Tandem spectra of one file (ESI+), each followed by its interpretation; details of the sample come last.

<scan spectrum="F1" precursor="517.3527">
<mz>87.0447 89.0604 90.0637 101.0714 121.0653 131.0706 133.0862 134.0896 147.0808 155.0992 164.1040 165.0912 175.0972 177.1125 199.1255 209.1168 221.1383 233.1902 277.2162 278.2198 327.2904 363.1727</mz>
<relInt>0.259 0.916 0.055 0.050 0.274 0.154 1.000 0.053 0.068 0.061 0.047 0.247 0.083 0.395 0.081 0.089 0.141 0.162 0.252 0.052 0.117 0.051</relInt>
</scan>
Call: Ion C31H49O6+, likely [M+H]+ of C31H48O6; structure open. Retention time: 972 s.
Peak formulas, by exact mass: 327.2904 = C20H39O3+; 277.2162 = C18H29O2+; 233.1902 = C16H25O+; 175.0972 = C8H15O4+; 165.0912 = C10H13O2+; 147.0808 = C10H11O+; 131.0706 = C6H11O3+; 121.0653 = C8H9O+; 87.0447 = C4H7O2+

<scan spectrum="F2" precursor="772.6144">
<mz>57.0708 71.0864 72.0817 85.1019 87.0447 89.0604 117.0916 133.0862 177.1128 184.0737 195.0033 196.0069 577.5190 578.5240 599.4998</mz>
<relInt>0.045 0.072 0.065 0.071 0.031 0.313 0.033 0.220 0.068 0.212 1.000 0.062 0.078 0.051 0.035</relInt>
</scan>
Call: Small ions: 89.0604 C4H9O2+, 85.1019 C6H13+, 72.0817 C4H10N+, 71.0864 C5H11+. Often a marker: 89.0604 (polyethylene glycol unit); isomers are possible. No formula scored well. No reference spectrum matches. Retention time: 998 s.

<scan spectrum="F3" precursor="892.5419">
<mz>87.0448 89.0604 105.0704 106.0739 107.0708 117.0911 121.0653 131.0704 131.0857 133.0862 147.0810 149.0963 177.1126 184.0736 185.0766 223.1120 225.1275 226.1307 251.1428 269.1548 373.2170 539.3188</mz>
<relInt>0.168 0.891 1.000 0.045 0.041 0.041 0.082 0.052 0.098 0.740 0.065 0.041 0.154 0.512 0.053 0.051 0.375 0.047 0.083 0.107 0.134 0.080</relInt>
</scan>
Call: Small ions: 131.0857 C10H11+, 105.0704 C8H9+, 89.0604 C4H9O2+, 87.0448 C4H7O2+. Often a marker: 89.0604 (polyethylene glycol unit); isomers are possible. No formula scored well. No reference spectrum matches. Retention time: 1003 s.

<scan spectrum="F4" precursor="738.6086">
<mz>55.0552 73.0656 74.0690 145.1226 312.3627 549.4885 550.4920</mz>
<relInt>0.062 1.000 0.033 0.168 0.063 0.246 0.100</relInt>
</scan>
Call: Small ions: 73.0656 C4H9O+, 55.0552 C4H7+. No formula scored well. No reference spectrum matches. Retention time: 1014 s.

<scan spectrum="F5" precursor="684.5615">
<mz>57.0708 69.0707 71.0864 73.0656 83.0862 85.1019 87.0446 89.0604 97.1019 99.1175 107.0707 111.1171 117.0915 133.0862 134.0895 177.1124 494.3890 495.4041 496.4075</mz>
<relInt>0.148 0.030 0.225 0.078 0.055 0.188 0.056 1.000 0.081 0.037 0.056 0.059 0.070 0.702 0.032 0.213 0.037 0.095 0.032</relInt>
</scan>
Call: Tentatively CCCCCCCCCCCCCCCCCCOCCOCCOCCOCCOCCOCCOCCOCCOCCO or a related isomer (C36H74O10, [M+NH4]+). Likely class: Organooxygen compounds. Retention time: 1023 s.
Possible structures for C36H74O10 [M+NH4]+ (probability): CCCCCCCCCCCCCCCCCCOCCOCCOCCOCCOCCOCCOCCOCCOCCO, p=54%; not listed, p=46%
Peak formulas, by exact mass: 117.0915 = C6H13O2+; 111.1171 = C8H15+; 107.0707 = C4H11O3+; 97.1019 = C7H13+; 87.0446 = C4H7O2+; 85.1019 = C6H13+; 83.0862 = C6H11+; 73.0656 = C4H9O+; 71.0864 = C5H11+; 57.0708 = C4H9+

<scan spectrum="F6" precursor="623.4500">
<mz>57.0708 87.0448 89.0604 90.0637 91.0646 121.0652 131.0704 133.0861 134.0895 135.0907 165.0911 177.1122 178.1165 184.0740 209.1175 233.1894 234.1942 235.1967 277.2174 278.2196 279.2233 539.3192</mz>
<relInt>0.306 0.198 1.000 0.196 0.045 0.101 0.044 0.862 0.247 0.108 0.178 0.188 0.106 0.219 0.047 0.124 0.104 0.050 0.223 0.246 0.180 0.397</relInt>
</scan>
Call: Small ions: 89.0604 C4H9O2+, 87.0448 C4H7O2+, 57.0708 C4H9+. Often a marker: 89.0604 (polyethylene glycol unit); isomers are possible. No formula scored well. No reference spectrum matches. Retention time: 1019 s.

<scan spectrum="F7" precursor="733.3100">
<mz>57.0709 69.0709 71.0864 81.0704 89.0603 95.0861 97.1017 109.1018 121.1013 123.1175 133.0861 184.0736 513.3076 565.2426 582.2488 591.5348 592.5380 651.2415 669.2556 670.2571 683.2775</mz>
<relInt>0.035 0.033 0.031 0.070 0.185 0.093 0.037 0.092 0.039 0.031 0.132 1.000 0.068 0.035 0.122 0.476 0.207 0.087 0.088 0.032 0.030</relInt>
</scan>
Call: Small ions: 109.1018 C8H13+, 95.0861 C7H11+, 89.0603 C4H9O2+, 81.0704 C6H9+. Often a marker: 89.0603 (polyethylene glycol unit); isomers are possible. No formula scored well. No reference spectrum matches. Retention time: 976 s.

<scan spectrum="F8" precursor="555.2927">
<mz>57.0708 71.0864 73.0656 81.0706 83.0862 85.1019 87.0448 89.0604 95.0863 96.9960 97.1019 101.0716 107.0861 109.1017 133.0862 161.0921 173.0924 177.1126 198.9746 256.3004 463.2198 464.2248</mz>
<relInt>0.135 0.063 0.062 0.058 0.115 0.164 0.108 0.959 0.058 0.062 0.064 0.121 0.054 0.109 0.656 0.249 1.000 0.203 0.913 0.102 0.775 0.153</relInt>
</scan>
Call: Small ions: 161.0921 C6H13N2O3+, 109.1017 C8H13+, 107.0861 C8H11+, 101.0716 C4H9N2O+, 97.1019 C7H13+, 95.0863 C7H11+, 89.0604 C4H9O2+, 87.0448 C4H7O2+, 85.1019 C6H13+, 83.0862 C6H11+, 81.0706 C6H9+, 73.0656 C4H9O+, 71.0864 C5H11+, 57.0708 C4H9+. Often a marker: 89.0604 (polyethylene glycol unit); isomers are possible. No formula scored well. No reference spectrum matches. Retention time: 987 s.

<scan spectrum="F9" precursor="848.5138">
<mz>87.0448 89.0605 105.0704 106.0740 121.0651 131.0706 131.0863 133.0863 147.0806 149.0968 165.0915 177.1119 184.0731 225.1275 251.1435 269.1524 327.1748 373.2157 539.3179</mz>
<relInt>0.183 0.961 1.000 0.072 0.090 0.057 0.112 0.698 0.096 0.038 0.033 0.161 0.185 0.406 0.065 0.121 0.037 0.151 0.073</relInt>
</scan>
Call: Ion C46H74NO13+, likely [M+NH4]+ of C46H70O13; structure open. Retention time: 1008 s.
Possible structures for C46H70O13 [M+NH4]+ (probability): CC(OCCOCCOCCOCCOCCOCCOCCOCCOCCOCCOCCOCCOc1ccc(C(C)c2ccccc2)cc1)c1ccccc1 (in silico), p=11%; not listed, p=89%
Peak formulas, by exact mass: 373.2157 = C26H29O2+; 251.1435 = C18H19O+; 225.1275 = C16H17O+; 184.0731 = C9H12O4+•; 147.0806 = C10H11O+; 131.0863 = C10H11+; 131.0706 = C6H11O3+; 121.0651 = C8H9O+; 105.0704 = C8H9+; 87.0448 = C4H7O2+

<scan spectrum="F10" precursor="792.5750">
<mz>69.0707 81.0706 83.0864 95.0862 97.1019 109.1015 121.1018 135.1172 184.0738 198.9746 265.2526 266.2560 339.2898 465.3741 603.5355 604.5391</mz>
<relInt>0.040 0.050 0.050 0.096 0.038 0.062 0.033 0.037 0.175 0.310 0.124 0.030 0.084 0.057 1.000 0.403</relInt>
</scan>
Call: Ion formula probably C42H83NO10P+. Retention time: 998 s.
Peak formulas, by exact mass: 603.5355 = C39H71O4+; 465.3741 = C25H54O5P+; 339.2898 = C21H39O3+; 265.2526 = C18H33O+; 184.0738 = C5H15NO4P+; 109.1015 = C8H13+; 95.0862 = C7H11+; 83.0864 = C6H11+; 81.0706 = C6H9+; 69.0707 = C5H9+

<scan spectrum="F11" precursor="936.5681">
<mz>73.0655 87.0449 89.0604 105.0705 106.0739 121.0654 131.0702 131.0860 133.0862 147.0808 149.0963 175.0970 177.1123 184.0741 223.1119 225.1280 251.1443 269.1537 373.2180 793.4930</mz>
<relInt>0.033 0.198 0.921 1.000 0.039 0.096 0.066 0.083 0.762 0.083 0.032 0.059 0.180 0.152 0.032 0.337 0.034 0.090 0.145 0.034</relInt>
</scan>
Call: Ion formula probably C50H82NO15+. Retention time: 999 s.
Peak formulas, by exact mass: 373.2180 = C26H29O2+; 269.1537 = C18H21O2+; 225.1280 = C16H17O+; 184.0741 = C9H12O4+•; 177.1123 = C8H17O4+; 175.0970 = C8H15O4+; 147.0808 = C10H11O+; 133.0862 = C6H13O3+; 131.0860 = C10H11+; 131.0702 = C6H11O3+; 121.0654 = C8H9O+; 105.0705 = C8H9+; 89.0604 = C4H9O2+; 87.0449 = C4H7O2+

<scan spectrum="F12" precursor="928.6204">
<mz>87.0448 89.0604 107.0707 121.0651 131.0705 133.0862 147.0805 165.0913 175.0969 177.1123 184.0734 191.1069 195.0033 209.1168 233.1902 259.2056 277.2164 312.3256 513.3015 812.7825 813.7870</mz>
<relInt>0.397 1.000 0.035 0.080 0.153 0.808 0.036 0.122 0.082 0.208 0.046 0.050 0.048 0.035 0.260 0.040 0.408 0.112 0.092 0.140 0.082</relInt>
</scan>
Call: Ion C46H90NO17+, likely [M+NH4]+ of C46H86O17; structure open. Retention time: 981 s.
Possible structures for C46H86O17 [M+NH4]+ (probability): CC(C)(C)CC(C)(C)c1ccc(OCCOCCOCCOCCOCCOCCOCCOCCOCCOCCOCCOCCOCCOCCOCCOCCO)cc1, p=32%; CCCCCCCCc1ccc(OCCOCCOCCOCCOCCOCCOCCOCCOCCOCCOCCOCCOCCOCCOCCOCCO)cc1, p=14%; not listed, p=54%
Peak formulas, by exact mass: 312.3256 = C20H42NO+; 277.2164 = C18H29O2+; 259.2056 = C18H27O+; 233.1902 = C16H25O+; 191.1069 = C12H15O2+; 177.1123 = C8H17O4+; 175.0969 = C8H15O4+; 165.0913 = C10H13O2+; 133.0862 = C6H13O3+; 131.0705 = C6H11O3+; 121.0651 = C8H9O+; 89.0604 = C4H9O2+; 87.0448 = C4H7O2+

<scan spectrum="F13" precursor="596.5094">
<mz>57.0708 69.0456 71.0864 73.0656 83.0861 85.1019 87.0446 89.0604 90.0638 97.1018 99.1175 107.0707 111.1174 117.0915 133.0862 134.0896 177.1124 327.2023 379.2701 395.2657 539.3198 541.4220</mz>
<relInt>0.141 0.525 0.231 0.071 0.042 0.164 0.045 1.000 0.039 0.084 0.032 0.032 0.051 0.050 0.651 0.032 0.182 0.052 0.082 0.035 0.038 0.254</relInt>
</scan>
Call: Tentatively CCCCCCCCCCCCCCCCCCOCCOCCOCCOCCOCCOCCOCCO or a related isomer (C32H66O8, [M+NH4]+). Retention time: 1026 s.
Possible structures for C32H66O8 [M+NH4]+ (probability): CCCCCCCCCCCCCCCCCCOCCOCCOCCOCCOCCOCCOCCO, p=41%; not listed, p=59%
Peak formulas, by exact mass: 327.2023 = C14H31O8+; 117.0915 = C6H13O2+; 111.1174 = C8H15+; 97.1018 = C7H13+; 87.0446 = C4H7O2+; 85.1019 = C6H13+; 83.0861 = C6H11+; 73.0656 = C4H9O+; 71.0864 = C5H11+; 57.0708 = C4H9+

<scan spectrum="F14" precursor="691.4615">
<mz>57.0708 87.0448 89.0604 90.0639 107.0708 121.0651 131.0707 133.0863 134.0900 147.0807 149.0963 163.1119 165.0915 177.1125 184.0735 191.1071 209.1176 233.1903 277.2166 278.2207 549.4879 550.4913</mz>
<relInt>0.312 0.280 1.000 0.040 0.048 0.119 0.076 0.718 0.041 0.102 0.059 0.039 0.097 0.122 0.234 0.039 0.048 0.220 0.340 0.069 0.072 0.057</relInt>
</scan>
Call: Tentatively Octoxynol-11, CC(C)(C)CC(C)(C)c1ccc(OCCOCCOCCOCCOCCOCCOCCOCCOCCOCCOCCO)cc1 (C36H66O12, [M+H]+). Retention time: 1007 s.
Possible structures for C36H66O12 [M+H]+ (probability): Octoxynol-11, CC(C)(C)CC(C)(C)c1ccc(OCCOCCOCCOCCOCCOCCOCCOCCOCCOCCOCCO)cc1, p=52%; CCCCCCCCc1ccc(OCCOCCOCCOCCOCCOCCOCCOCCOCCOCCOCCO)cc1, p=5%; not listed, p=43%
Peak formulas, by exact mass: 277.2166 = C18H29O2+; 233.1903 = C16H25O+; 209.1176 = C12H17O3+; 184.0735 = C9H12O4+•; 177.1125 = C8H17O4+; 165.0915 = C10H13O2+; 149.0963 = C10H13O+; 147.0807 = C10H11O+; 133.0863 = C6H13O3+; 131.0707 = C6H11O3+; 121.0651 = C8H9O+; 107.0708 = C4H11O3+; 89.0604 = C4H9O2+; 87.0448 = C4H7O2+; 57.0708 = C4H9+

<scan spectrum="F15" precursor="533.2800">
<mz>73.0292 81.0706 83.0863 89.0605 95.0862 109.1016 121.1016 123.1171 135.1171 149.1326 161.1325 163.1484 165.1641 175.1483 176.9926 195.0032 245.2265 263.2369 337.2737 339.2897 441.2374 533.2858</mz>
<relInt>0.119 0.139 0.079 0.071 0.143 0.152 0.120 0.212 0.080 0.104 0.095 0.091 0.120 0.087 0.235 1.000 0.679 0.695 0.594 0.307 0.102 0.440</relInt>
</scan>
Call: Small ions: 165.1641 C12H21+, 163.1484 C12H19+, 149.1326 C11H17+, 135.1171 C10H15+, 123.1171 C9H15+, 121.1016 C9H13+, 109.1016 C8H13+, 95.0862 C7H11+, 89.0605 C4H9O2+, 83.0863 C6H11+, 81.0706 C6H9+, 73.0292 C3H5O2+. No formula scored well. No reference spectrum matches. Retention time: 993 s.

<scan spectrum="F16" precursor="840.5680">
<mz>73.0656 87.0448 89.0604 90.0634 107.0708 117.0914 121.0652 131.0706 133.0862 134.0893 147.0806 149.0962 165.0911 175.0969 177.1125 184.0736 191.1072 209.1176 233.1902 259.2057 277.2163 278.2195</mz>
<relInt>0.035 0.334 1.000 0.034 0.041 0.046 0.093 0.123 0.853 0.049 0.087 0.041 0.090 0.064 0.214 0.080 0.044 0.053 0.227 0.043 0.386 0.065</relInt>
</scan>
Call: Ion C42H82NO15+, likely [M+NH4]+ of C42H78O15; structure open. Retention time: 989 s.
Possible structures for C42H78O15 [M+NH4]+ (probability): Triton X-100.14, CC(C)(C)CC(C)(C)c1ccc(OCCOCCOCCOCCOCCOCCOCCOCCOCCOCCOCCOCCOCCOCCO)cc1, p=30%; CCCCCCCCc1ccc(OCCOCCOCCOCCOCCOCCOCCOCCOCCOCCOCCOCCOCCOCCO)cc1, p=15%; not listed, p=55%
Peak formulas, by exact mass: 277.2163 = C18H29O2+; 259.2057 = C18H27O+; 233.1902 = C16H25O+; 209.1176 = C12H17O3+; 191.1072 = C12H15O2+; 177.1125 = C8H17O4+; 175.0969 = C8H15O4+; 165.0911 = C10H13O2+; 149.0962 = C10H13O+; 147.0806 = C10H11O+; 133.0862 = C6H13O3+; 131.0706 = C6H11O3+; 121.0652 = C8H9O+; 117.0914 = C6H13O2+; 107.0708 = C4H11O3+; 89.0604 = C4H9O2+; 87.0448 = C4H7O2+

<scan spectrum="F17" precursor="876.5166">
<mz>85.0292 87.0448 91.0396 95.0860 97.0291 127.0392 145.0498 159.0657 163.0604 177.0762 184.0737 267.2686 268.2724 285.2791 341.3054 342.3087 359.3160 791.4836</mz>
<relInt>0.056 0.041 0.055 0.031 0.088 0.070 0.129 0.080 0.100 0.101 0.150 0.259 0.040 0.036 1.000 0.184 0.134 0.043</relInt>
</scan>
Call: Small ions: 91.0396 C3H7O3+, 85.0292 C4H5O2+. No formula scored well. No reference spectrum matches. Retention time: 1001 s.

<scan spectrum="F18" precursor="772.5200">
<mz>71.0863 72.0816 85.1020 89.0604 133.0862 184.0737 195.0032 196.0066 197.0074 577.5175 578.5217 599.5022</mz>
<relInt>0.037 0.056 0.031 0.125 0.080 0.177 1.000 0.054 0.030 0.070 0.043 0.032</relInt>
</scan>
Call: Small ions: 89.0604 C4H9O2+, 72.0816 C4H10N+. No formula scored well. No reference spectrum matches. Retention time: 979 s.

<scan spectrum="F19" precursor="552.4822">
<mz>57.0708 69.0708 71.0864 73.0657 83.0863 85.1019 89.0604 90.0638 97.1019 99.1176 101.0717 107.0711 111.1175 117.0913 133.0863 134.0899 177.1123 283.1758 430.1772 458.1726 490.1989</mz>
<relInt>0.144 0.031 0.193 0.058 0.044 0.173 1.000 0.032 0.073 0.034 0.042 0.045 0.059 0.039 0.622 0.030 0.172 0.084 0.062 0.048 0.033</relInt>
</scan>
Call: Tentatively CCCCCCCCCCCCCCCCCCOCCOCCOCCOCCOCCOCCO or a related isomer (C30H62O7, [M+NH4]+). Retention time: 1009 s.
Possible structures for C30H62O7 [M+NH4]+ (probability): CCCCCCCCCCCCCCCCCCOCCOCCOCCOCCOCCOCCO, p=54%; not listed, p=46%
Peak formulas, by exact mass: 283.1758 = C12H27O7+; 111.1175 = C8H15+; 107.0711 = C4H11O3+; 97.1019 = C7H13+; 85.1019 = C6H13+; 83.0863 = C6H11+; 73.0657 = C4H9O+; 71.0864 = C5H11+; 57.0708 = C4H9+

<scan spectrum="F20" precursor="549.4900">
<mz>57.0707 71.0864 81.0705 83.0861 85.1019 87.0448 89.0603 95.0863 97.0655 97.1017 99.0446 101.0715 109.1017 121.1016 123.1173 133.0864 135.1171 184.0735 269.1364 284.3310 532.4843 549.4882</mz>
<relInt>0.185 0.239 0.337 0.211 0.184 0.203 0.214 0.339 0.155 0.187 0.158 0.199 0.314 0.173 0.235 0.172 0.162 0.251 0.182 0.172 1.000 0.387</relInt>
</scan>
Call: Small ions: 135.1171 C10H15+, 123.1173 C9H15+, 121.1016 C9H13+, 109.1017 C8H13+, 101.0715 C4H9N2O+, 97.1017 C7H13+, 95.0863 C7H11+, 89.0603 C4H9O2+, 87.0448 C4H7O2+, 85.1019 C6H13+, 83.0861 C6H11+, 81.0705 C6H9+, 71.0864 C5H11+, 57.0707 C4H9+. Often a marker: 89.0603 (polyethylene glycol unit); isomers are possible. No formula scored well. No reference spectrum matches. Retention time: 994 s.

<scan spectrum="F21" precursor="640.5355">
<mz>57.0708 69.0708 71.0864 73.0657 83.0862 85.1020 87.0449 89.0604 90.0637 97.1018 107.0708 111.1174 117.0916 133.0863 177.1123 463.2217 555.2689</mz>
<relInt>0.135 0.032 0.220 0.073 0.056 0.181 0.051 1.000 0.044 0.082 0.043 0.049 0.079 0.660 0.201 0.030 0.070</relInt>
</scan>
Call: Tentatively CCCCCCCCCCCCCCCCCCOCCOCCOCCOCCOCCOCCOCCOCCO or a related isomer (C34H70O9, [M+NH4]+). Retention time: 1023 s.
Possible structures for C34H70O9 [M+NH4]+ (probability): CCCCCCCCCCCCCCCCCCOCCOCCOCCOCCOCCOCCOCCOCCO, p=61%; not listed, p=39%
Peak formulas, by exact mass: 117.0916 = C6H13O2+; 111.1174 = C8H15+; 107.0708 = C4H11O3+; 97.1018 = C7H13+; 87.0449 = C4H7O2+; 85.1020 = C6H13+; 83.0862 = C6H11+; 73.0657 = C4H9O+; 71.0864 = C5H11+; 57.0708 = C4H9+

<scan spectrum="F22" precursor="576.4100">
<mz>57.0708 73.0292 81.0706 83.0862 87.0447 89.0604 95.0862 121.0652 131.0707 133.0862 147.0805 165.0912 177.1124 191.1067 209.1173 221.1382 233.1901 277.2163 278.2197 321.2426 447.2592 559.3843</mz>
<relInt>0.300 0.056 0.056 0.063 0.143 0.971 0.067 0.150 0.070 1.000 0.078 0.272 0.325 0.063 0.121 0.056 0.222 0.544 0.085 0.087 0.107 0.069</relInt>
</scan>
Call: Tentatively Anapoe-X-114, CC(C)(C)CC(C)(C)c1ccc(OCCOCCOCCOCCOCCOCCOCCOCCO)cc1 (C30H54O9, [M+NH4]+). Retention time: 1019 s.
Possible structures for C30H54O9 [M+NH4]+ (probability): Anapoe-X-114, CC(C)(C)CC(C)(C)c1ccc(OCCOCCOCCOCCOCCOCCOCCOCCO)cc1, p=53%; CCCCCCCCc1ccc(OCCOCCOCCOCCOCCOCCOCCOCCO)cc1, p=11%; not listed, p=36%
Peak formulas, by exact mass: 559.3843 = C30H55O9+ loss of NH3; 447.2592 = C22H39O9+; 277.2163 = C18H29O2+; 233.1901 = C16H25O+; 221.1382 = C10H21O5+; 209.1173 = C12H17O3+; 191.1067 = C12H15O2+; 177.1124 = C8H17O4+; 165.0912 = C10H13O2+; 147.0805 = C10H11O+; 133.0862 = C6H13O3+; 131.0707 = C6H11O3+; 121.0652 = C8H9O+; 95.0862 = C7H11+; 89.0604 = C4H9O2+; 87.0447 = C4H7O2+; 83.0862 = C6H11+; 81.0706 = C6H9+; 73.0292 = C3H5O2+; 57.0708 = C4H9+

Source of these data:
Organism or sample type: Nostoc punctiforme
MS platform: Q Exactive
Preparation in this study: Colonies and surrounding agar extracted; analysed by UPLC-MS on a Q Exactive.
This injection: genotype: pks2 knockout; extract: colony and surrounding agar; strain: ATCC 29133 (PCC 73102)
Study: Nostoc punctiforme ATCC 29133
Repository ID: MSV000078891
